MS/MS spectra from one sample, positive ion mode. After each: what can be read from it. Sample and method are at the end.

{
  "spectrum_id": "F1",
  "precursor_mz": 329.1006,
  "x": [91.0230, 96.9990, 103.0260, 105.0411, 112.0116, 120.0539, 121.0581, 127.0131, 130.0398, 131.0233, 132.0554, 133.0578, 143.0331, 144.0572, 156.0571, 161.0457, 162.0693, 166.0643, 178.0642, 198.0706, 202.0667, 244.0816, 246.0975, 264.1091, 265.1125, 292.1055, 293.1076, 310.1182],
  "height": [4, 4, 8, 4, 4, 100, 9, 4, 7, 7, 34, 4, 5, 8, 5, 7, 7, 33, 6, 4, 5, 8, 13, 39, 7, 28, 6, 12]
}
By mass alone: 132.0554 C7H6N3+, 130.0398 C7H4N3+. Retention time: 0.6 min.

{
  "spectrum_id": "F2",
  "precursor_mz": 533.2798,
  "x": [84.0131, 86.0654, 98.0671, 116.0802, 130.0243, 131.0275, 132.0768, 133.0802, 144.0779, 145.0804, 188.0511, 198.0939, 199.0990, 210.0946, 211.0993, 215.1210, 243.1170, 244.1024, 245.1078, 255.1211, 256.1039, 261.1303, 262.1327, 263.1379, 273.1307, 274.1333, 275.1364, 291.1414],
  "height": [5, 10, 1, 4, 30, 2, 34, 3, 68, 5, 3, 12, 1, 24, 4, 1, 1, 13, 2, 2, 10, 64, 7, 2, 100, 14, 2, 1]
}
Ranked ion formulas (unconfirmed): C27H41N4O5S+ 0.08. Retention time: 0.7 min.

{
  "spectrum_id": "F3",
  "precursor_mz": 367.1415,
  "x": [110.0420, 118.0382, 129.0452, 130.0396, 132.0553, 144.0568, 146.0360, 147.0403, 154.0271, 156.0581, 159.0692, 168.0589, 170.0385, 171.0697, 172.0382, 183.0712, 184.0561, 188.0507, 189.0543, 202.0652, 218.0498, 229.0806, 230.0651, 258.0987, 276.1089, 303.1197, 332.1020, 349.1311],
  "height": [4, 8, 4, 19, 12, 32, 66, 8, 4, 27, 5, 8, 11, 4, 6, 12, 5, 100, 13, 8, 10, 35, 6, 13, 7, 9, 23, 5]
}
By mass alone: 132.0553 C7H6N3+, 130.0396 C7H4N3+. Retention time: 0.9 min.

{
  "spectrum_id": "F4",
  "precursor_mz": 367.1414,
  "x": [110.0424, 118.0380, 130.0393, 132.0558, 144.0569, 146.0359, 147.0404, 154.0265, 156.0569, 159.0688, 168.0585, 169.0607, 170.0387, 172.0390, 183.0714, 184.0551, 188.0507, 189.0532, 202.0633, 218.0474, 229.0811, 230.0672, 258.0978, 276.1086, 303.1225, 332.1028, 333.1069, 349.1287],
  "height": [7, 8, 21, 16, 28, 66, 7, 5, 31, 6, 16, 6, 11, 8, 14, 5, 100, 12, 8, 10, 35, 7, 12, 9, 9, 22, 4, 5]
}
Precursor loses H2O + NH3 to 332.1028. By mass alone: 130.0393 C7H4N3+. Retention time: 0.9 min.

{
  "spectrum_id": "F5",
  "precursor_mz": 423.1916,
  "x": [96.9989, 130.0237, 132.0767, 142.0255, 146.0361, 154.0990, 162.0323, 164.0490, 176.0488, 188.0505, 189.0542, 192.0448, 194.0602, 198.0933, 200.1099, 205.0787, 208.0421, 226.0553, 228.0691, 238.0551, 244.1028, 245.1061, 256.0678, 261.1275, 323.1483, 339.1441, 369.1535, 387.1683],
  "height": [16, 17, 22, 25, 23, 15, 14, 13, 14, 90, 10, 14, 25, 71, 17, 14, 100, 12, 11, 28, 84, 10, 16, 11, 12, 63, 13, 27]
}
Precursor loses 2 H2O to 387.1683. Retention time: 0.9 min.

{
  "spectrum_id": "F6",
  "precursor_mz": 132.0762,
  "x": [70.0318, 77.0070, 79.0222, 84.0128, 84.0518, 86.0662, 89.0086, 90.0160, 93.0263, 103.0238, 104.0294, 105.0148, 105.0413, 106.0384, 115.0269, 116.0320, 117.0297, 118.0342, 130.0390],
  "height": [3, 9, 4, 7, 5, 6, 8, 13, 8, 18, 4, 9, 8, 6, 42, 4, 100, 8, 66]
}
Probably not a sample metabolite as such: magnesium adduct ion, MgC6H13Na+. Estimated probability 0.55. Retention time: 1.0 min.

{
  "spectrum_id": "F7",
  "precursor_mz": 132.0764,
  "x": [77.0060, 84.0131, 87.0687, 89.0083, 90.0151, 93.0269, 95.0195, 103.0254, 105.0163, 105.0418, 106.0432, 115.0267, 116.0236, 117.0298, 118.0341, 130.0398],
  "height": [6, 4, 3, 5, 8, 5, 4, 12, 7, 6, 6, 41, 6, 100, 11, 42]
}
Probably not a sample metabolite as such: magnesium adduct ion, MgC6H13Na+. Estimated probability 0.55. Retention time: 1.0 min.

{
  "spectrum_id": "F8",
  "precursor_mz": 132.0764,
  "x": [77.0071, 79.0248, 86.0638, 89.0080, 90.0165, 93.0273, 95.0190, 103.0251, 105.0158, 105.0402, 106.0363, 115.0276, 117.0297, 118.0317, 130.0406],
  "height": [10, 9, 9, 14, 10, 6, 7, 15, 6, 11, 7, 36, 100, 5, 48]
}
Probably not a sample metabolite as such: magnesium adduct ion, MgC6H13Na+. Estimated probability 0.55. Retention time: 1.0 min.

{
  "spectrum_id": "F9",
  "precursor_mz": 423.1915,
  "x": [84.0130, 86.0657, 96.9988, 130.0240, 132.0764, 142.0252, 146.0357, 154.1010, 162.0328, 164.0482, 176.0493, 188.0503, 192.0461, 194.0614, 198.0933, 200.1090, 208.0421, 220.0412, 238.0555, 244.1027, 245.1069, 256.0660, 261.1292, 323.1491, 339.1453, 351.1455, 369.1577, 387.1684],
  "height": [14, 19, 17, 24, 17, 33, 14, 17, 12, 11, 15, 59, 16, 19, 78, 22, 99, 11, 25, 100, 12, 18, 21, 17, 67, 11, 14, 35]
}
Precursor loses 2 H2O to 387.1684, 3 H2O to 369.1577. Retention time: 1.0 min.

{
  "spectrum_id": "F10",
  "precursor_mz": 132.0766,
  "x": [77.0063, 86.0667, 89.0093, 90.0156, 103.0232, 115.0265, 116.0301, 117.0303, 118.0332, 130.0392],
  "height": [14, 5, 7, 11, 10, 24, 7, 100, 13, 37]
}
Probably not a sample metabolite as such: magnesium adduct ion, MgC6H13Na+. Estimated probability 0.55. Retention time: 1.0 min.

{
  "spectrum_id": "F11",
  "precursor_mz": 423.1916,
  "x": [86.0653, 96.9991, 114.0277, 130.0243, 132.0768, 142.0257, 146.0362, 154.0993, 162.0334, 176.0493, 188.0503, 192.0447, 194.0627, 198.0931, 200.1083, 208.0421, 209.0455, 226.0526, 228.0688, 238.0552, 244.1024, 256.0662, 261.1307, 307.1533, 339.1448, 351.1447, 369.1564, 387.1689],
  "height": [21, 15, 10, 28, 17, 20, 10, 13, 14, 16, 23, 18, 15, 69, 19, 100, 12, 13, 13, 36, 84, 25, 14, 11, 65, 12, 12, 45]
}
Precursor loses 2 H2O to 387.1689. Retention time: 1.1 min.

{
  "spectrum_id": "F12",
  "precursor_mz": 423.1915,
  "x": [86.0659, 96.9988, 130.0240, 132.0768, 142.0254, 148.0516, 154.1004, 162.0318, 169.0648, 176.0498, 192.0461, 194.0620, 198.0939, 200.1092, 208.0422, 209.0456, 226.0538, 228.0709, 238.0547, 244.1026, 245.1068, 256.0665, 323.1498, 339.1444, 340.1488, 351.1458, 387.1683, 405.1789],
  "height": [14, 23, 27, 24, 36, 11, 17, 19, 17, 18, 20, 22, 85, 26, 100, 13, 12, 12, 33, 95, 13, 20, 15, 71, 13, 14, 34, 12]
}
Precursor loses H2O to 405.1789, 2 H2O to 387.1683. Retention time: 1.3 min.

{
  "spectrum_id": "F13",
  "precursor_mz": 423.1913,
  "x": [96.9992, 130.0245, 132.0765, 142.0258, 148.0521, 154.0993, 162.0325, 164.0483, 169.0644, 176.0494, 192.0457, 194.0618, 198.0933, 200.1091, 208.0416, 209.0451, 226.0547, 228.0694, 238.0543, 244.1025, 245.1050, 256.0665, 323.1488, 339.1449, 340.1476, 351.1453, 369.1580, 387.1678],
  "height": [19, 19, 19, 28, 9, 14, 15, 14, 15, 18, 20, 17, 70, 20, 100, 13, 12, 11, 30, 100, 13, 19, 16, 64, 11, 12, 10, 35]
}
Precursor loses 2 H2O to 387.1678, 3 H2O to 369.1580. Retention time: 1.4 min.

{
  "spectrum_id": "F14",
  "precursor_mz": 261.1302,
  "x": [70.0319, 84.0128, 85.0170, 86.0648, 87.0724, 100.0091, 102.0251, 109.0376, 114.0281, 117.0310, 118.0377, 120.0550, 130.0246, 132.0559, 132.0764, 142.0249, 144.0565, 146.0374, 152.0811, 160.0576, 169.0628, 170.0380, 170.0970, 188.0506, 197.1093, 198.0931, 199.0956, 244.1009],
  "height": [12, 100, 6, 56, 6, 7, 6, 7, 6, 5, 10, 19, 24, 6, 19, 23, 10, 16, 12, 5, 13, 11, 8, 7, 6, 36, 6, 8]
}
By mass alone: 152.0811 C7H10N3O+, 120.0550 C6H6N3+. Retention time: 1.4 min.

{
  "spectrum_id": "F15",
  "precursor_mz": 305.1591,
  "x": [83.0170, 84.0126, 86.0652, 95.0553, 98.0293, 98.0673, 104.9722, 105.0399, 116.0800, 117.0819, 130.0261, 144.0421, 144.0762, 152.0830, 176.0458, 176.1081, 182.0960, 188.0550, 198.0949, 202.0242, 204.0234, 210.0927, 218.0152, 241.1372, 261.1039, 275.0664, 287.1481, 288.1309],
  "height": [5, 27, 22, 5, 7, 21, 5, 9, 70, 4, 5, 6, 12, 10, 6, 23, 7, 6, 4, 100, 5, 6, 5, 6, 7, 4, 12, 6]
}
Precursor loses H2O to 287.1481. By mass alone: 144.0762 C5H10N3O2+. Retention time: 1.5 min.

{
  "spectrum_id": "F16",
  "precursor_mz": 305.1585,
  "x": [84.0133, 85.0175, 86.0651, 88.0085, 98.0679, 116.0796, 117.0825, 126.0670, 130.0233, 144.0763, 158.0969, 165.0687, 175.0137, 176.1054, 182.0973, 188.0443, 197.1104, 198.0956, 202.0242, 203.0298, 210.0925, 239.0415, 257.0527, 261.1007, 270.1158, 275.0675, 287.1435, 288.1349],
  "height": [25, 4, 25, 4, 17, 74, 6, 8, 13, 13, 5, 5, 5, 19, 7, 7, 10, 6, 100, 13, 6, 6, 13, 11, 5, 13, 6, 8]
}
By mass alone: 144.0763 C5H10N3O2+. Retention time: 1.6 min.

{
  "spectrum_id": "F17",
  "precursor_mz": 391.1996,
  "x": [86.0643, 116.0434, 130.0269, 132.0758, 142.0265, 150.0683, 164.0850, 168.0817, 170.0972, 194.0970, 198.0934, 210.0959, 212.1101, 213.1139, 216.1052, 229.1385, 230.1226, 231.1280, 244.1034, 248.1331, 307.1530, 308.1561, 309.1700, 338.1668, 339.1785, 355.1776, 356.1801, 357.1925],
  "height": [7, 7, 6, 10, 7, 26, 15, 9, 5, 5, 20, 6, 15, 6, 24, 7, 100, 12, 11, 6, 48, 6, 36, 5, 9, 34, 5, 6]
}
Precursor loses 2 H2O to 355.1776. By mass alone: 170.0972 C12H12N+. Retention time: 1.6 min.

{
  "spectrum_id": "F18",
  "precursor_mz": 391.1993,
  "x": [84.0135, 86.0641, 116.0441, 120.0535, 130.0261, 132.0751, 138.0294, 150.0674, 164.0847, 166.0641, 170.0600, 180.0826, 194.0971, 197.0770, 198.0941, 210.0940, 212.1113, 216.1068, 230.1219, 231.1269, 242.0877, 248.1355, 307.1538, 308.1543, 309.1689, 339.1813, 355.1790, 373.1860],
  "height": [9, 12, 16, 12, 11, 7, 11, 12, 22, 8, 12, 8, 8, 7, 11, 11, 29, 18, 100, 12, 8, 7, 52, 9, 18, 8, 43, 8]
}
By mass alone: 138.0294 C5H4N3O2+. Retention time: 1.6 min.

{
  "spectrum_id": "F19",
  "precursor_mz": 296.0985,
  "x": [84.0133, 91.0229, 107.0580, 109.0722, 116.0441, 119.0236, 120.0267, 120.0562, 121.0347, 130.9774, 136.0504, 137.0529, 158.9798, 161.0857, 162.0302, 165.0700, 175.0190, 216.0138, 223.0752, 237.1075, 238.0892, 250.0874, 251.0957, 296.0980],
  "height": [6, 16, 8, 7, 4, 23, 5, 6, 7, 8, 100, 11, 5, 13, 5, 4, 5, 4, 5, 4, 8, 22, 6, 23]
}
Best ion formula, uncertain: C11H14N5O5+. Estimated probability 0.53. Retention time: 2.1 min.
Peak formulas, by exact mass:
m/z 120.0562 C6H6N3+
m/z 136.0504 C6H6N3O+
m/z 162.0302 C7H4N3O2+
m/z 296.0980 C11H14N5O5+ precursor

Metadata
Organism or sample type: Amanita constricta
Acquired on: impact HD
Study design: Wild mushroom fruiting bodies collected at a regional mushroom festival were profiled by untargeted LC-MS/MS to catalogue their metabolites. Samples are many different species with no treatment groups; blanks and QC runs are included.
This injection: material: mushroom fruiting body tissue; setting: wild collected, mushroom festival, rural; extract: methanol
Data set: Mount Pisgah Mushrooms 2019 Samples
Keywords: Mushrooms, Mount Pisgah
